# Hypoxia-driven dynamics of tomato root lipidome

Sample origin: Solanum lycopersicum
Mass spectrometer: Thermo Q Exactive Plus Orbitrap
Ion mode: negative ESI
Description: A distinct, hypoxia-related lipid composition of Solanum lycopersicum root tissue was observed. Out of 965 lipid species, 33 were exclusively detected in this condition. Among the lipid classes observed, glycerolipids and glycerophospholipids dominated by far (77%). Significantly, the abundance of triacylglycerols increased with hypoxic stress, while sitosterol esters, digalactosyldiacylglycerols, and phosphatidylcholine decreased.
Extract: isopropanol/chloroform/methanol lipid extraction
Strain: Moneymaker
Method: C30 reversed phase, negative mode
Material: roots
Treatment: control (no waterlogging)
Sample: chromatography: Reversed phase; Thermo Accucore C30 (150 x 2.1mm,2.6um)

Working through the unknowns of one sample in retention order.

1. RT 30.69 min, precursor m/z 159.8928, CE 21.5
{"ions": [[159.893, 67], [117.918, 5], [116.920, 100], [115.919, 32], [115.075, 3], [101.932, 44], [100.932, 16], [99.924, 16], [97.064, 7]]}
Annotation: Likely inorganic or metal-containing ion. Confidence 0.80. The spectrum may be mixed.

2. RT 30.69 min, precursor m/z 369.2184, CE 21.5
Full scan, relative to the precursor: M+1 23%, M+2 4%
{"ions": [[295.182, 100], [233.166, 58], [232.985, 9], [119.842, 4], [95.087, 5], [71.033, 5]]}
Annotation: Ion formula probably C22H29N2O3-. This scan alone may not settle the call. Confidence 0.76.
Annotated peaks: 295.182 C19H23N2O-; 233.166 C14H21N2O-; 95.087 C7H11-

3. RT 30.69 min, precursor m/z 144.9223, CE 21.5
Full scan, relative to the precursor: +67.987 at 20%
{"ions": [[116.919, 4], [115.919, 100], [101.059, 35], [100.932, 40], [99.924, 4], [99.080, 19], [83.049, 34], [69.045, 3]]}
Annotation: Likely inorganic or metal-containing ion. Confidence 0.80.

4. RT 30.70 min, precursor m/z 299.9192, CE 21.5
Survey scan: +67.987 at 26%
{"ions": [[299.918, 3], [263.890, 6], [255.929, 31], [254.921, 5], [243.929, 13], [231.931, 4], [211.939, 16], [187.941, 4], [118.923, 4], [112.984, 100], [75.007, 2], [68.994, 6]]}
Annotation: Likely inorganic or metal-containing ion. Confidence 0.80.

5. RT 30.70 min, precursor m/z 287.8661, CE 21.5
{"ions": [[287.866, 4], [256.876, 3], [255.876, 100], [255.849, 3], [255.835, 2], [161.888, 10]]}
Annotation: Likely inorganic or metal-containing ion. This scan alone may not settle the call. Confidence 0.78.

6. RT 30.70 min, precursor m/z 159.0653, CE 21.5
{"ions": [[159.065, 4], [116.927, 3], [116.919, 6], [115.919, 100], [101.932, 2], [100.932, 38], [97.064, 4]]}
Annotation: Likely inorganic or metal-containing ion. Confidence 0.80. The spectrum may be mixed.

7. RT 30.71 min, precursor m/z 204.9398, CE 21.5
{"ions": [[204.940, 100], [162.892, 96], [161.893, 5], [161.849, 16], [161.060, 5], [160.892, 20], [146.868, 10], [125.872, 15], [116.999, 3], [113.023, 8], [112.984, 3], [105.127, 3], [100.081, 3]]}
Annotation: Likely inorganic or metal-containing ion. Confidence 0.80.

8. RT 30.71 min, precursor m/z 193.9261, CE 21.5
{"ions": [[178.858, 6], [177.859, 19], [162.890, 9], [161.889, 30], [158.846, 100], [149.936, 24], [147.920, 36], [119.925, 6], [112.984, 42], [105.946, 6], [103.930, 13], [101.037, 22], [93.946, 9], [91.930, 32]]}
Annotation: Likely inorganic or metal-containing ion. Confidence 0.80. The spectrum may be mixed.

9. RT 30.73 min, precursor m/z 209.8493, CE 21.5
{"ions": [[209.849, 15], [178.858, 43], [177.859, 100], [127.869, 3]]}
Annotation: Likely inorganic or metal-containing ion. Confidence 0.80.

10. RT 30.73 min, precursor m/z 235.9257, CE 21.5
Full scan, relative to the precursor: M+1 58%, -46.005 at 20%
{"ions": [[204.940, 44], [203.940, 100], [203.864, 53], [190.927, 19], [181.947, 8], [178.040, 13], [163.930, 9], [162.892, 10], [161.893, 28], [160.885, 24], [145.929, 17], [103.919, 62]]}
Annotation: Likely inorganic or metal-containing ion. Confidence 0.80.

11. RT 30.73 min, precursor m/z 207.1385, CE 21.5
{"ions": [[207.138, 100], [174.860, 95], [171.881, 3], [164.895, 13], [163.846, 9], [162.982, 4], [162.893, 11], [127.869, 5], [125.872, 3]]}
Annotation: Likely inorganic or metal-containing ion. Confidence 0.80. The spectrum may be mixed.

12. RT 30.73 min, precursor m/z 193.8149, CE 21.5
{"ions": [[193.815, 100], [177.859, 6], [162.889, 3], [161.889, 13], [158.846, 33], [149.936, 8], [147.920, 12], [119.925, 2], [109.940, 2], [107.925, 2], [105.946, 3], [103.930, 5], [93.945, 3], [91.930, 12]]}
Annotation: Likely inorganic or metal-containing ion. Confidence 0.80. The spectrum may be mixed.

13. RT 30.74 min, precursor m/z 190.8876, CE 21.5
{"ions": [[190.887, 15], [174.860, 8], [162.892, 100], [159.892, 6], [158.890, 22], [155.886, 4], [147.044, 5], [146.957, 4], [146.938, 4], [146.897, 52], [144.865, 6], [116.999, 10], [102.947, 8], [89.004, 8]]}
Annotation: Likely inorganic or metal-containing ion. Confidence 0.80. The spectrum may be mixed.

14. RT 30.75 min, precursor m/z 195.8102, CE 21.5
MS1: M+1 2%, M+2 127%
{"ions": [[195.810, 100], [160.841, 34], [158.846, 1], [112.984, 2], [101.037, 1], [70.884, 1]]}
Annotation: Likely inorganic or metal-containing ion. Confidence 0.65.

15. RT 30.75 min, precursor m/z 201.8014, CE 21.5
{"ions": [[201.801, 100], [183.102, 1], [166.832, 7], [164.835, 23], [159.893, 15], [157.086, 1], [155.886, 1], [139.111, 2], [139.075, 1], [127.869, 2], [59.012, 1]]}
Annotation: Likely inorganic or metal-containing ion. Confidence 0.80.

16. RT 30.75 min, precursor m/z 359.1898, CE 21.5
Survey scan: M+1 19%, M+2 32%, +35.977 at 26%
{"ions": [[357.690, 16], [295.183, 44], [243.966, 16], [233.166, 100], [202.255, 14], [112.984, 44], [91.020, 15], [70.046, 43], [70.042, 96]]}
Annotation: Candidate ion formulas, none certain: C21H28ClN2O- (score 0.69, explains 48%). The first would be C21H29ClN2O as [M-H]-.

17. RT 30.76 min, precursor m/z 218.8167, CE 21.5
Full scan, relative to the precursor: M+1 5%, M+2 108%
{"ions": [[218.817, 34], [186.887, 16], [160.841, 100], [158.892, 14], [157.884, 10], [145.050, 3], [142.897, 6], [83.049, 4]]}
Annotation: Likely inorganic or metal-containing ion. Confidence 0.80.

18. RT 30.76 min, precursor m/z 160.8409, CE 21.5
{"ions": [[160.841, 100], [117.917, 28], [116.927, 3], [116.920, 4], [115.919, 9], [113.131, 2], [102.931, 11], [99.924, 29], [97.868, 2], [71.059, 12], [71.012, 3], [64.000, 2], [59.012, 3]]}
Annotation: Likely inorganic or metal-containing ion. Confidence 0.80. The spectrum may be mixed.

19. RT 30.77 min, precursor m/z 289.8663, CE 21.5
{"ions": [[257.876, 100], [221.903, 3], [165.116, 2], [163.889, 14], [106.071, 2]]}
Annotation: Likely inorganic or metal-containing ion. This scan alone may not settle the call. Confidence 0.78.

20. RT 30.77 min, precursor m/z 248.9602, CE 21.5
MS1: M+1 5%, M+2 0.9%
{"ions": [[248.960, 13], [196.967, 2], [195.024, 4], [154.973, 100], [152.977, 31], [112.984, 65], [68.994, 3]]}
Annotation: Likely inorganic or metal-containing ion. Confidence 0.80.

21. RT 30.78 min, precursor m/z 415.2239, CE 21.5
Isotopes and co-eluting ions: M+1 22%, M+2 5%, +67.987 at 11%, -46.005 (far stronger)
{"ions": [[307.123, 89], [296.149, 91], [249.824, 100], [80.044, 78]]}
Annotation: Ion formula probably C23H31N2O5-. Much of the strong signal is not assigned to this ion.

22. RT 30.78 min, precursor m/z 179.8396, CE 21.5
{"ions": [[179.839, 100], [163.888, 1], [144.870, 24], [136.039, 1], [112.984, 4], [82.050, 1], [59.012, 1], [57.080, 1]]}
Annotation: Likely inorganic or metal-containing ion. Confidence 0.80.

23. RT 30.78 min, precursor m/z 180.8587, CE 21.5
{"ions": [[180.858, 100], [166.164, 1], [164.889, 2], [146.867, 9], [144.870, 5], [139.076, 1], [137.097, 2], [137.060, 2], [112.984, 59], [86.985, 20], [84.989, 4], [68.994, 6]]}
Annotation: Likely inorganic or metal-containing ion. Confidence 0.80. The spectrum may be mixed.

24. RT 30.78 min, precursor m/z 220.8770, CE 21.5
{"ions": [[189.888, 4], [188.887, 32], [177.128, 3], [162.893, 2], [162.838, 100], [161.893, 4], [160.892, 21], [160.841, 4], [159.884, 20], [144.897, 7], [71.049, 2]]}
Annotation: Likely inorganic or metal-containing ion. Confidence 0.80. The spectrum may be mixed.

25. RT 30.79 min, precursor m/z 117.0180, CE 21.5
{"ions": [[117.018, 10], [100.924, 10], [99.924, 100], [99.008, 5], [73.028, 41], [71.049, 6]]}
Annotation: Likely inorganic or metal-containing ion. Confidence 0.80. The spectrum may be mixed.

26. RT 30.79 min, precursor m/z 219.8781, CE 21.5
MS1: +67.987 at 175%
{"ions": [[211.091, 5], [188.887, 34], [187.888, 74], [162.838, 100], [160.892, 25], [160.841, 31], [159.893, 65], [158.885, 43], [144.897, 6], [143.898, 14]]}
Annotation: Likely inorganic or metal-containing ion. Confidence 0.80.

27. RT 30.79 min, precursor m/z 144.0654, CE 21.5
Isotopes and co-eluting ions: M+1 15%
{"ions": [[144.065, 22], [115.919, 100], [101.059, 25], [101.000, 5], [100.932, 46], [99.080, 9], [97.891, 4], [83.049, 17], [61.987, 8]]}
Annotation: Likely inorganic or metal-containing ion. Confidence 0.80.

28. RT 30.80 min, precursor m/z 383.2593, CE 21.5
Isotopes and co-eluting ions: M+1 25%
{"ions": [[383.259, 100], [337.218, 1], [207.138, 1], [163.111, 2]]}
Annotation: Ion formula C25H35O3-; adduct and structure open. This scan alone may not settle the call.

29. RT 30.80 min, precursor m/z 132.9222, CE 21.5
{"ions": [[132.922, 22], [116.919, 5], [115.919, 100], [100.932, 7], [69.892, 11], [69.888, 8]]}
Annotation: Likely inorganic or metal-containing ion. This scan alone may not settle the call. Confidence 0.78.
